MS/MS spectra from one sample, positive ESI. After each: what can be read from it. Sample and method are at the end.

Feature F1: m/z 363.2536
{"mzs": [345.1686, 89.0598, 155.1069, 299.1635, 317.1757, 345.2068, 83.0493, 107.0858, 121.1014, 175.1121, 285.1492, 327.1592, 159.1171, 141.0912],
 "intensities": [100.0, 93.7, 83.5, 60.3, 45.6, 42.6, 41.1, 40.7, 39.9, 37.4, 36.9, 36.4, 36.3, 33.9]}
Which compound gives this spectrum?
Composition C22H35O4+; not identified further. Confidence 0.93. RT 15.6 min.
Peaks:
- 83.0493 C5H7O+
- 107.0858 C8H11+
- 121.1014 C9H13+
- 141.0912 C8H13O2+
- 155.1069 C9H15O2+
- 159.1171 C12H15+
- 175.1121 C12H15O+

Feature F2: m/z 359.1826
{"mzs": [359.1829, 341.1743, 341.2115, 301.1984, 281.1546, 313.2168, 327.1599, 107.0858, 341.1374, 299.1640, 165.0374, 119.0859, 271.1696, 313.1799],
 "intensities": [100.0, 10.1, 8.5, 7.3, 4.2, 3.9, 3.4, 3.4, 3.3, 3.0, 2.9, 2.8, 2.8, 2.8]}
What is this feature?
Ion formula probably C19H28NaO5+. Confidence 0.83. RT 16.7 min.
Peaks:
- 107.0858 C8H11+
- 119.0859 C9H11+
- 271.1696 C18H23O2+
- 281.1546 C19H21O2+
- 299.1640 C19H23O3+
- 341.1743 C19H26NaO4+
- 359.1829 C19H28NaO5+ precursor

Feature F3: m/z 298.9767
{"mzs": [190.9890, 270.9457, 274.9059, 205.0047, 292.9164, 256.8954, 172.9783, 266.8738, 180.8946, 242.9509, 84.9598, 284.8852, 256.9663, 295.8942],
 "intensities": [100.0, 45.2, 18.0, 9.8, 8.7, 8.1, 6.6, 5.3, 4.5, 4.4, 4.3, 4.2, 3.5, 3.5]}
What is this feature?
Likely inorganic or metal-containing ion. Confidence 0.65. RT 1.9 min.

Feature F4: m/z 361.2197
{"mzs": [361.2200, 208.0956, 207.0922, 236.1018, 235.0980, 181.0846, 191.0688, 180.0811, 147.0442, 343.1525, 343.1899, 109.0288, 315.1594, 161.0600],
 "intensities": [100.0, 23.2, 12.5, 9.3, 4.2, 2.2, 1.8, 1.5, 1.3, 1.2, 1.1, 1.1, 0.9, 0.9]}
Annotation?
Composition C16H34NaO7+; not identified further. This ion alone may not settle the call. RT 14.3 min.

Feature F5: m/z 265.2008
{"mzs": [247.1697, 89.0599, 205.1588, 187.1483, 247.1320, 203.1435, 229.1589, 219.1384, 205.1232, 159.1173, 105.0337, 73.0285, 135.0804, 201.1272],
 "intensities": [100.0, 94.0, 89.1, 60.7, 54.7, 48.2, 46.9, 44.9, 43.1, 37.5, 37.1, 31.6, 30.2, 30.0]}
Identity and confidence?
By mass alone: 89.0599 C4H9O2+. Possible markers: 89.0599 (polyethylene glycol unit). No formula scored well. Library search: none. RT 15.8 min.

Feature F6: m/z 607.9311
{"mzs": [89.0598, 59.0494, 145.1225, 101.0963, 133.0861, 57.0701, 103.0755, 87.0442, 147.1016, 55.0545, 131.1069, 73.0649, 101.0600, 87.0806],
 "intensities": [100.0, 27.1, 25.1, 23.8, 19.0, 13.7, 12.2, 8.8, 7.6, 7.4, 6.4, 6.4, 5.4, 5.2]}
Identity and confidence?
By mass alone: 133.0861 C6H13O3+, 131.1069 C7H15O2+, 103.0755 C5H11O2+, 101.0963 C6H13O+, 101.0600 C5H9O2+, 89.0598 C4H9O2+, 87.0806 C5H11O+, 87.0442 C4H7O2+, 73.0649 C4H9O+, 59.0494 C3H7O+, 57.0701 C4H9+, 55.0545 C4H7+. Possible markers: 133.0861 (polyethylene glycol unit), 89.0598 (polyethylene glycol unit). No formula scored well. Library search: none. RT 19.5 min.

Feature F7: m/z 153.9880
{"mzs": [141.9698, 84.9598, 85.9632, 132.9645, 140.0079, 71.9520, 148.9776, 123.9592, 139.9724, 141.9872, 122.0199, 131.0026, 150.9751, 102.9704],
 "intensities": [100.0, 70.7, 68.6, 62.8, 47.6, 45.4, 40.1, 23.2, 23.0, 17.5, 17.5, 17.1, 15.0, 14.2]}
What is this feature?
Likely inorganic or metal-containing ion. Confidence 0.65. RT 1.8 min.

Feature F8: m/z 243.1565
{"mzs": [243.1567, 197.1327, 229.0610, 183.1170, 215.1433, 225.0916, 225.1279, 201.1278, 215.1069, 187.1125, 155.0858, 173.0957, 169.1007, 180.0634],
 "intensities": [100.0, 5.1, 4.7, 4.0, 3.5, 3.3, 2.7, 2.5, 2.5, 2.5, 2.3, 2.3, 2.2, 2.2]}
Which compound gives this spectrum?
No formula scored well. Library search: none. RT 15.6 min.

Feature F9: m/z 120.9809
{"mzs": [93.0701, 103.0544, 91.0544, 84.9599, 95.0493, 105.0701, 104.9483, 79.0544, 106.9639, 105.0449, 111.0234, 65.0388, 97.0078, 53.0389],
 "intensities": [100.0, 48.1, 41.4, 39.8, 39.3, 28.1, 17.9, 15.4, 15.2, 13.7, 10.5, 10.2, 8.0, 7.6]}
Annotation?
Mass differences fit 2 H2O to 84.9599. No formula scored well. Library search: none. RT 2.4 min.

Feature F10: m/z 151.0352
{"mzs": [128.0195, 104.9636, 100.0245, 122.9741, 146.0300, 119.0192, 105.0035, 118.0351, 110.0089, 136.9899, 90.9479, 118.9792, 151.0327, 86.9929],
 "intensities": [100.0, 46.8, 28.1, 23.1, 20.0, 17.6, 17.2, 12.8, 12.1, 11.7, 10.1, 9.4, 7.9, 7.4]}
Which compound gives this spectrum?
No formula scored well. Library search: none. RT 2.5 min.

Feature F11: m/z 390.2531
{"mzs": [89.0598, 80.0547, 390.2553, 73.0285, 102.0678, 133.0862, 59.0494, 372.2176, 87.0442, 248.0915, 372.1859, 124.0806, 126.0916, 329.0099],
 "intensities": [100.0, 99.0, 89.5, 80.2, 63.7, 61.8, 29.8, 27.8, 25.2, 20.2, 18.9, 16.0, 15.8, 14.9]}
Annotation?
By mass alone: 133.0862 C6H13O3+, 126.0916 C7H12NO+, 89.0598 C4H9O2+, 87.0442 C4H7O2+, 73.0285 C3H5O2+, 59.0494 C3H7O+. Possible markers: 133.0862 (polyethylene glycol unit), 89.0598 (polyethylene glycol unit). No formula scored well. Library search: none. RT 15.8 min.

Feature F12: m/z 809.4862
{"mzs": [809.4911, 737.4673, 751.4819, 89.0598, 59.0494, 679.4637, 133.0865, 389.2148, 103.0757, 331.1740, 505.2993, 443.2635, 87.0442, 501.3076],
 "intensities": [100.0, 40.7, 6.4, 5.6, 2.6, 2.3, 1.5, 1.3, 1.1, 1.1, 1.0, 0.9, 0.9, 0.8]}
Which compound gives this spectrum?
By mass alone: 89.0598 C4H9O2+, 59.0494 C3H7O+. No formula scored well. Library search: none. RT 18.9 min.

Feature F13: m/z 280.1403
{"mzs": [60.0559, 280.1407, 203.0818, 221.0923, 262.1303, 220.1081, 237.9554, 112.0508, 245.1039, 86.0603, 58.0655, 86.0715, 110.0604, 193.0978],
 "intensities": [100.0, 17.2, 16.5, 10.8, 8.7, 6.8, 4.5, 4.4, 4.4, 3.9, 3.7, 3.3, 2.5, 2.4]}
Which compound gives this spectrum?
Ion formula probably C12H18N5O3+. Confidence 0.62. RT 10.2 min.
Peaks:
- 112.0508 C4H6N3O+
- 203.0818 C11H11N2O2+
- 220.1081 C11H14N3O2+
- 221.0923 C11H13N2O3+
- 245.1039 C12H13N4O2+
- 262.1303 C12H16N5O2+
- 280.1407 C12H18N5O3+ precursor

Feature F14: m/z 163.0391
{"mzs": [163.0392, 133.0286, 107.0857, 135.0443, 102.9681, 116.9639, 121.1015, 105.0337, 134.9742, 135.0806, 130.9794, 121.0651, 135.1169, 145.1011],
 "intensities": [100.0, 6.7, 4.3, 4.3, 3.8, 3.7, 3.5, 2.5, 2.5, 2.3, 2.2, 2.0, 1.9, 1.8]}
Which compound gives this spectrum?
Composition C9H7O3+; not identified further. RT 8.9 min.

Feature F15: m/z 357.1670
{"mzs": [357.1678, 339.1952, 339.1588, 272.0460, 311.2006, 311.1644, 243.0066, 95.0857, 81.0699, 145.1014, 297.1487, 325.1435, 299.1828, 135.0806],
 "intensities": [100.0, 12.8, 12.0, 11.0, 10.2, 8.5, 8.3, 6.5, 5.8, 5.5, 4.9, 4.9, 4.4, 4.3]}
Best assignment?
Ion formula probably C19H26NaO5+. Confidence 0.58. RT 16.3 min.
Peaks:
- 81.0699 C6H9+
- 95.0857 C7H11+
- 135.0806 C9H11O+
- 145.1014 C11H13+
- 297.1487 C19H21O3+
- 339.1588 C19H24NaO4+
- 357.1678 C19H26NaO5+ precursor

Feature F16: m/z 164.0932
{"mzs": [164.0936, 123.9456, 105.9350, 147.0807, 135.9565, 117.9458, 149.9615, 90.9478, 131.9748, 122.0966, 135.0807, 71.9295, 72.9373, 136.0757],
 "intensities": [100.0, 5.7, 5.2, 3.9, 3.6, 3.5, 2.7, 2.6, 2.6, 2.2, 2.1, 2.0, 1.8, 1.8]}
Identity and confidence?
By mass alone: 135.0807 C9H11O+, 122.0966 C8H12N+. No formula scored well. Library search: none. RT 4.5 min.

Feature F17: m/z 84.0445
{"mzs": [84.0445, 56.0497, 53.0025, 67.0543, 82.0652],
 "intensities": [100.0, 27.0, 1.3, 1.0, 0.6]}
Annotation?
Likely formula C4H5NO ([M+H]+, ion C4H6NO+). Confidence 0.80. RT 7.1 min.
Peaks:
- 53.0025 C3HO+
- 56.0497 C3H6N+
- 84.0445 C4H6NO+ precursor

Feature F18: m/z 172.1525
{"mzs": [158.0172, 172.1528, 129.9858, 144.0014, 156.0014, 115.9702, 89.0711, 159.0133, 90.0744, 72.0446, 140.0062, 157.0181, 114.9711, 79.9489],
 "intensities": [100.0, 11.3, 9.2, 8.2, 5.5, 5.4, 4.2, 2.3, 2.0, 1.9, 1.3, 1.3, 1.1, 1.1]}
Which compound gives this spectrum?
Ion formula probably C9H19N2O+. The selected precursor is its M+1 isotope peak. RT 8.9 min.

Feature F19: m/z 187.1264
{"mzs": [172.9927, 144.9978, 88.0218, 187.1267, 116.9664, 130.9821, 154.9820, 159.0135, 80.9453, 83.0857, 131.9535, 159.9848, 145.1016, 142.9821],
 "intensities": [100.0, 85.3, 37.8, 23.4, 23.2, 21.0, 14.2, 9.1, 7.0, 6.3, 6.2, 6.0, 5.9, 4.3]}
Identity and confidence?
Likely formula C9H18N2S ([M+H]+, ion C9H19N2S+). Much of the strong signal is not assigned to this ion. RT 8.7 min.

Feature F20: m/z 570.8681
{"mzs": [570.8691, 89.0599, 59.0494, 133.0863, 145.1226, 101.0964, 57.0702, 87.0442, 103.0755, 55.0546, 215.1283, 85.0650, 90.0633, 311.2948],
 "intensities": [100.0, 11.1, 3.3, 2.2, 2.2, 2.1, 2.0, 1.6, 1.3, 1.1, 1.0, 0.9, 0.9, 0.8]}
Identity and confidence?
By mass alone: 145.1226 C8H17O2+, 133.0863 C6H13O3+, 103.0755 C5H11O2+, 101.0964 C6H13O+, 89.0599 C4H9O2+, 87.0442 C4H7O2+, 85.0650 C5H9O+, 59.0494 C3H7O+, 57.0702 C4H9+, 55.0546 C4H7+. Possible markers: 133.0863 (polyethylene glycol unit), 89.0599 (polyethylene glycol unit). No formula scored well. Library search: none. RT 19.4 min.

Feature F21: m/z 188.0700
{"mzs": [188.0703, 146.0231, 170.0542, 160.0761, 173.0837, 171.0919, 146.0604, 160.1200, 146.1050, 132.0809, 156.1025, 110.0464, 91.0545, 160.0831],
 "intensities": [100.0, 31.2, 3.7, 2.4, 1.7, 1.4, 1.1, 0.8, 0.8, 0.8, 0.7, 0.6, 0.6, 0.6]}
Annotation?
Tentatively Deethylatrazine, CC(C)Nc1nc(N)nc(Cl)n1 (C6H10ClN5, [M+H]+). This spectrum alone may not be enough to confirm it. Confidence 0.58. RT 13.6 min.
Chance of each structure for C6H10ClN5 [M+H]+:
- 0.58 Deethylatrazine, CC(C)Nc1nc(N)nc(Cl)n1
- 0.42 none of these

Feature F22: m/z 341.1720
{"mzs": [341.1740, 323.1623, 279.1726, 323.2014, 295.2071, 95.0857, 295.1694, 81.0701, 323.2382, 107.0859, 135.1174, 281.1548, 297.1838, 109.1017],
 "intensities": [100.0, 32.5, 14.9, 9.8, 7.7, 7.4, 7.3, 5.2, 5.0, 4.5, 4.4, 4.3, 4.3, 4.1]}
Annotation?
Ion formula probably C19H26NaO4+. Confidence 0.83. RT 18.1 min.
Peaks:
- 81.0701 C6H9+
- 95.0857 C7H11+
- 107.0859 C8H11+
- 109.1017 C8H13+
- 135.1174 C10H15+
- 279.1726 C18H24NaO+
- 281.1548 C19H21O2+
- 297.1838 C18H26NaO2+
- 323.1623 C19H24NaO3+
- 341.1740 C19H26NaO4+ precursor

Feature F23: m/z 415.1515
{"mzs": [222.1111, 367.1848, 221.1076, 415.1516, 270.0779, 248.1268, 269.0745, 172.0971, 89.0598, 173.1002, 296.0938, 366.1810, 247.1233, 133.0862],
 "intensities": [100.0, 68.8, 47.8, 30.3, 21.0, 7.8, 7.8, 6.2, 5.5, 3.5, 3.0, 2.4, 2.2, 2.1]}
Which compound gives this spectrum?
Composition C21H24N3O4S+; not identified further. The selected precursor is its M+1 isotope peak. RT 13.4 min.

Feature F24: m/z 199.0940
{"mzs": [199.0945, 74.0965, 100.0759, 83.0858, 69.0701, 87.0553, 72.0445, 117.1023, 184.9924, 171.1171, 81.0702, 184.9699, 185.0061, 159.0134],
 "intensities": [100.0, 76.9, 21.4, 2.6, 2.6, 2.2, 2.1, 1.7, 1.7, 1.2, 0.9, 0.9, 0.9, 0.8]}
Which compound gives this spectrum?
Ion formula probably C8H16NaO4+. This ion alone may not settle the call. RT 9.6 min.

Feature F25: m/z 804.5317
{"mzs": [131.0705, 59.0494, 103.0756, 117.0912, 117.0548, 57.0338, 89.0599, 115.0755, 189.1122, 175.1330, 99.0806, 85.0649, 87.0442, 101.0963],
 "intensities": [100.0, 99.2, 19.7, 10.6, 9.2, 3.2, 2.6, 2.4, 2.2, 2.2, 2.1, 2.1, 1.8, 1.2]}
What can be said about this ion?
By mass alone: 131.0705 C6H11O3+, 117.0912 C6H13O2+, 117.0548 C5H9O3+, 103.0756 C5H11O2+, 59.0494 C3H7O+. No formula scored well. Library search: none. RT 18.9 min.

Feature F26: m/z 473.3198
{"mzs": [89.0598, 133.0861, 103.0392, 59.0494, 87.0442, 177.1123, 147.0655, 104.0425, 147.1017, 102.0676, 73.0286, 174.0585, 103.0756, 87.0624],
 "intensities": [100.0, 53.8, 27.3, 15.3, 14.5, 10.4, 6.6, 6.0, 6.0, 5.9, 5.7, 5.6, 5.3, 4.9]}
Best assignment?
By mass alone: 103.0756 C5H11O2+, 103.0392 C4H7O3+, 89.0598 C4H9O2+, 87.0442 C4H7O2+, 73.0286 C3H5O2+, 59.0494 C3H7O+. Possible markers: 89.0598 (polyethylene glycol unit). No formula scored well. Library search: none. RT 15.8 min.

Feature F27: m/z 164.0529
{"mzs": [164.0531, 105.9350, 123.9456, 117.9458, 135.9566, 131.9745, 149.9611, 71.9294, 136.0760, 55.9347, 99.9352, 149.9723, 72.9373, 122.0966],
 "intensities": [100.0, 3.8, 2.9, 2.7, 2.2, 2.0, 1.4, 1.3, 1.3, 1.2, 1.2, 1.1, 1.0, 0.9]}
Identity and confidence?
No formula scored well. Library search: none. RT 4.2 min.

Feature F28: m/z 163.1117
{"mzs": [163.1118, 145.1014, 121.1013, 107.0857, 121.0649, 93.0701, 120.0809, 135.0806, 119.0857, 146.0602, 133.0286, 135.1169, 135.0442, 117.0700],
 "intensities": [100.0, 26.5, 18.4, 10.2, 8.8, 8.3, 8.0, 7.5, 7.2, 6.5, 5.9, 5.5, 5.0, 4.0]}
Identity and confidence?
Mass differences fit H2O to 145.1014, C2H4 to 135.0806, C2H2O to 121.1013, C3H6 to 121.0649. Candidate ion formulas, none certain: C11H15O+ (73% of fragment height). Assuming C11H15O+: main product ions: 145.1014 C11H13+, 135.1169 C10H15+, 135.0806 C9H11O+, 121.1013 C9H13+, 121.0649 C8H9O+, 119.0857 C9H11+, 117.0700 C9H9+, 107.0857 C8H11+, 93.0701 C7H9+. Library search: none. RT 13.8 min.

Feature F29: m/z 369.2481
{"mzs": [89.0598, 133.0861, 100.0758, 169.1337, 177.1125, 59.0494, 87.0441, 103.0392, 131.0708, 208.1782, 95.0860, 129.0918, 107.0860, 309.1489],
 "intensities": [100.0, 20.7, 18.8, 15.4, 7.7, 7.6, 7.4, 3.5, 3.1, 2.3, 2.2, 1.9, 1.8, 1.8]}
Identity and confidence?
Likely formula C17H36O8 ([M+H]+, ion C17H37O8+). Likely class: Organooxygen compounds. This scan alone may not settle the call. Confidence 0.90. RT 14.1 min.
Peaks:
- 59.0494 C3H7O+
- 87.0441 C4H7O2+
- 89.0598 C4H9O2+
- 133.0861 C6H13O3+
- 177.1125 C8H17O4+

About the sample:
Acquired on: Q Exactive HF
Preparation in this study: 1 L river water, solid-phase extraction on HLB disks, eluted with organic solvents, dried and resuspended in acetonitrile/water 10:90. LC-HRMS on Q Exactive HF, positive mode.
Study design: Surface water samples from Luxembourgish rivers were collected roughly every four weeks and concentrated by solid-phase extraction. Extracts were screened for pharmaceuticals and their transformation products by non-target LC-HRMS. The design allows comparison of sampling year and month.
This injection: setting: river, Luxembourg monitoring; material: river surface water; method: LC-HRMS Q Exactive HF, positive mode; extract: solid-phase extraction (HLB disk), acetonitrile/water 10:90
Title: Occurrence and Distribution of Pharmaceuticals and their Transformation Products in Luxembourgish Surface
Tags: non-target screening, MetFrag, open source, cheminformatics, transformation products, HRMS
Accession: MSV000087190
